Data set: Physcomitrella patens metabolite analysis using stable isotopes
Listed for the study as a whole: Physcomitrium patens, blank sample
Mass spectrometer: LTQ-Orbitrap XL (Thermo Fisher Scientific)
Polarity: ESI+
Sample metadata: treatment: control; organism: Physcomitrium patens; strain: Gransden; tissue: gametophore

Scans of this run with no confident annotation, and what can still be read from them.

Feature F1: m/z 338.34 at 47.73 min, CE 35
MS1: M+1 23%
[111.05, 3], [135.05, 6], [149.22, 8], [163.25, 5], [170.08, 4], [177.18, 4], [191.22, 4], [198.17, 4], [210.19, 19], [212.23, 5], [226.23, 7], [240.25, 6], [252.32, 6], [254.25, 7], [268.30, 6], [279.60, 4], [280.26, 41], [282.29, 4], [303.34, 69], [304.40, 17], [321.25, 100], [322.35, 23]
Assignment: Tentative composition C22H44NO+. This scan alone may not settle the call.

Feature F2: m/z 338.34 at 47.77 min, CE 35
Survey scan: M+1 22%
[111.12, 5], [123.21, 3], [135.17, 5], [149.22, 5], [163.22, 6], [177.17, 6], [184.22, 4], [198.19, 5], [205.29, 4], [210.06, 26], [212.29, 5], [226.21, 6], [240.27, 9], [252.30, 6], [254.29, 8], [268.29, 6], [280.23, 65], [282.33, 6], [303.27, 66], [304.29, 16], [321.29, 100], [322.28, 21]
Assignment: Tentative composition C22H44NO+. This scan alone may not settle the call.

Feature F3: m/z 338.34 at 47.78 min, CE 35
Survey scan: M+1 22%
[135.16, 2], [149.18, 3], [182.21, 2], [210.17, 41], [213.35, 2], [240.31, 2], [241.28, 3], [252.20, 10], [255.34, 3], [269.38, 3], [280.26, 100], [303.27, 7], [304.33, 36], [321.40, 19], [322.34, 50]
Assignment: Tentative composition C22H44NO+. This scan alone may not settle the call.

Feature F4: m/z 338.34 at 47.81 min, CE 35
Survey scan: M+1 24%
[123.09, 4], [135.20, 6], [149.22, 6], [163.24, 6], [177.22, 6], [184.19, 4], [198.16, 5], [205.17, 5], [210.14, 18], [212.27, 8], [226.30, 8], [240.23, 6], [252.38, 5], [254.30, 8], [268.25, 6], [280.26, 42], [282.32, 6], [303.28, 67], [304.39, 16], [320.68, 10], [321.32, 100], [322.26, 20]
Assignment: Tentative composition C22H44NO+. This scan alone may not settle the call.

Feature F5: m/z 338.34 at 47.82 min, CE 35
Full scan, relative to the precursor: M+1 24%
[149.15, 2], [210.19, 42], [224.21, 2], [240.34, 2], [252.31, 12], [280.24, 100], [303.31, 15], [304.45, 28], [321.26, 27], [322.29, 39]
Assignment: Tentative composition C22H44NO+. This scan alone may not settle the call.

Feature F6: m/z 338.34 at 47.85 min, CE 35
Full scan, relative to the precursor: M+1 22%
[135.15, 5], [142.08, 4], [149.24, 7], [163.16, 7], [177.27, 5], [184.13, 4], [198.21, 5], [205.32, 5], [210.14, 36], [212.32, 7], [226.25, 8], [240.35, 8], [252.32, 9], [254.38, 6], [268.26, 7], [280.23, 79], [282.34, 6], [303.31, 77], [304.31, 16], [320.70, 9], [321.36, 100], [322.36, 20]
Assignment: Tentative composition C22H44NO+. This scan alone may not settle the call.

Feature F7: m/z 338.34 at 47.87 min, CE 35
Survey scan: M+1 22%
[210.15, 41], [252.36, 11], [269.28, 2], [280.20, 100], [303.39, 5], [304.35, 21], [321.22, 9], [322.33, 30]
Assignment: Tentative composition C22H44NO+. This scan alone may not settle the call.

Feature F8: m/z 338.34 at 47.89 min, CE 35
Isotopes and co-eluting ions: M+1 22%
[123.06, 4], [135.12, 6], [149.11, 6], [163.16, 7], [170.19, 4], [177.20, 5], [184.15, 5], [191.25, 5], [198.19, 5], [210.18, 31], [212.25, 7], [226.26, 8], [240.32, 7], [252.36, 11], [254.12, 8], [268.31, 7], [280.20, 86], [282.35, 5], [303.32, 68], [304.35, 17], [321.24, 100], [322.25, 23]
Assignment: Tentative composition C22H44NO+. This scan alone may not settle the call.

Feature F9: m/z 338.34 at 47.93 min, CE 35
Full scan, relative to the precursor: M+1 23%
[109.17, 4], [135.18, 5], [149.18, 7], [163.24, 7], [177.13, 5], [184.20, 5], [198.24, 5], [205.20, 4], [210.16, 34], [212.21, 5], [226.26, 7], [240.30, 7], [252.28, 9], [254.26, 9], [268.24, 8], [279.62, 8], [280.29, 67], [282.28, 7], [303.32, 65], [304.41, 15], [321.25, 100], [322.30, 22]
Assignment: Tentative composition C22H44NO+. This scan alone may not settle the call.

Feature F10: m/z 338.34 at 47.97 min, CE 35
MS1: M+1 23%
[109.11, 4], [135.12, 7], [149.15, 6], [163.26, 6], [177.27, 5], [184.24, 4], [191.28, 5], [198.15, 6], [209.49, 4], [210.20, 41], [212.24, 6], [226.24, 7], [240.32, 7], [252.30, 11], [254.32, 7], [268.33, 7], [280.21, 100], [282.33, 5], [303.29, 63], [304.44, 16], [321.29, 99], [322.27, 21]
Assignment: Tentative composition C22H44NO+. This spectrum alone may not be enough to confirm it.

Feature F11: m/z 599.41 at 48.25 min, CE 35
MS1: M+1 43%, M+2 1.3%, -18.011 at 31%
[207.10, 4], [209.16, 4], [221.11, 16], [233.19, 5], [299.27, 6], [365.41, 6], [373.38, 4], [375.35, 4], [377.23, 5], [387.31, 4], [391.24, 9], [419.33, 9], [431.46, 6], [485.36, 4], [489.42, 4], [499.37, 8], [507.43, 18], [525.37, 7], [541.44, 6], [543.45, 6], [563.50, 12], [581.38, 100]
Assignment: Tentative composition C40H55O4+. This spectrum alone may not be enough to confirm it.

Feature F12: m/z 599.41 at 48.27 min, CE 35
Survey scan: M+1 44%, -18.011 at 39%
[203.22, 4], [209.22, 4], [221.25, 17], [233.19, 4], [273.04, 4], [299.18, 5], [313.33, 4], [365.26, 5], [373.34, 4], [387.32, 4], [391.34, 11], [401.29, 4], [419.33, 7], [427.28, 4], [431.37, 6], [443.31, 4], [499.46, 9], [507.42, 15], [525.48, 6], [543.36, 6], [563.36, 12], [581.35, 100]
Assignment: Tentative composition C40H55O4+. This spectrum alone may not be enough to confirm it.

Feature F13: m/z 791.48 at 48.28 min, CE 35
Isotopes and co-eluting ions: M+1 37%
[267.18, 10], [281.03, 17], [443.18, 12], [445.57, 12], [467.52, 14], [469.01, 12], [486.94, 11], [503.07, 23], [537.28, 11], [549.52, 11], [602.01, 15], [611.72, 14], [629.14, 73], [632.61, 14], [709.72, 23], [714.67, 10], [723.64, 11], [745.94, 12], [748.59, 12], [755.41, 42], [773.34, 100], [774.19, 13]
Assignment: Tentative composition C42H73NaO10P+. This spectrum alone may not be enough to confirm it.

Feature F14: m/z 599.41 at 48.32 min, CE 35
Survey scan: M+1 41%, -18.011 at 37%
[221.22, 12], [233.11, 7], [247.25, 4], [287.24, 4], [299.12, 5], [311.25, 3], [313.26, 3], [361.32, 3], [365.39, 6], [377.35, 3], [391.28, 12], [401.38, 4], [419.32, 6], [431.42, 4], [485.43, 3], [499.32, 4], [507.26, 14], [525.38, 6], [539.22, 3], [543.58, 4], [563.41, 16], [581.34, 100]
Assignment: Tentative composition C40H55O4+. This spectrum alone may not be enough to confirm it.

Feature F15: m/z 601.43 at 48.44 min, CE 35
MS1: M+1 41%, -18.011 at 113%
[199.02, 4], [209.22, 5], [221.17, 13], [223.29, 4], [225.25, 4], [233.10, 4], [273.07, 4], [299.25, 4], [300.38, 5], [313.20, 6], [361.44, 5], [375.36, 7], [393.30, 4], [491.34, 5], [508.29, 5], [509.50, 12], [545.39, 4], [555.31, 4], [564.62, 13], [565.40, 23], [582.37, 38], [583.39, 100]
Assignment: Tentative composition C40H57O4+. This spectrum alone may not be enough to confirm it.

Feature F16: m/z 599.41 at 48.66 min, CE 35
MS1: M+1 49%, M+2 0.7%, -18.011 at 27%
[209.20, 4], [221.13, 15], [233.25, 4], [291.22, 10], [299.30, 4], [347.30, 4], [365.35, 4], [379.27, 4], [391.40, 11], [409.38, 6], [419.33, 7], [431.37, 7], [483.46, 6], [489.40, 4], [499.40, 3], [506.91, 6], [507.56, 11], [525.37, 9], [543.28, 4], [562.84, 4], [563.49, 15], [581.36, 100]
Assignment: Tentative composition C40H55O4+. This spectrum alone may not be enough to confirm it.

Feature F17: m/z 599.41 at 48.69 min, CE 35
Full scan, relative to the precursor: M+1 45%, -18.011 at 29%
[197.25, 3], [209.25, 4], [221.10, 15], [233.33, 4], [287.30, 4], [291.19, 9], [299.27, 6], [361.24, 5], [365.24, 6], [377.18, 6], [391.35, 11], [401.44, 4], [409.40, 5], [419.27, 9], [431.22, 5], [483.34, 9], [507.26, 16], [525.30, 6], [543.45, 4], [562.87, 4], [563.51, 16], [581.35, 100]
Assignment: Tentative composition C40H55O4+. This spectrum alone may not be enough to confirm it.

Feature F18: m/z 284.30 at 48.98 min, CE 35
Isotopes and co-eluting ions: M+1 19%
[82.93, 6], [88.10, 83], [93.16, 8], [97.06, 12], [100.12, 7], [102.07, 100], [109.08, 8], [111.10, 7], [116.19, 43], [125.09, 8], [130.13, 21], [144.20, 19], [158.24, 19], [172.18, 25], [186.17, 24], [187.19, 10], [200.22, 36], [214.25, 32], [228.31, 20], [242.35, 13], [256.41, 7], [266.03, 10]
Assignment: Tentative composition C18H38NO+. This spectrum alone may not be enough to confirm it.

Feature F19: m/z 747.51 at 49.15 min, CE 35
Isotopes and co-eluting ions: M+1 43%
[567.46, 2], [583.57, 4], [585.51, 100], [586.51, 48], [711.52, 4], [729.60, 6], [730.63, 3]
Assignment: Tentative composition C43H71O10+. This scan alone may not settle the call.

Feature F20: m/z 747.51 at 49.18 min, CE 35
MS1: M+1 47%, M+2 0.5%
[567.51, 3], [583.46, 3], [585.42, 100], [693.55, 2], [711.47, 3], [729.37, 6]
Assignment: Tentative composition C43H71O10+. This scan alone may not settle the call.

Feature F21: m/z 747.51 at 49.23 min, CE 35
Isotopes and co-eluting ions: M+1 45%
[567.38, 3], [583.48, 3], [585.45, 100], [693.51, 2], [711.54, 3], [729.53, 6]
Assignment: Tentative composition C43H71O10+. This scan alone may not settle the call.

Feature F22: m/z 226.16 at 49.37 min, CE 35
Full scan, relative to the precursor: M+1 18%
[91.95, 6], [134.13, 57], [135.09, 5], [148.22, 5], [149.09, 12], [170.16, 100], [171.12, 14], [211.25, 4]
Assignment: Tentative composition C16H20N+. This spectrum alone may not be enough to confirm it.
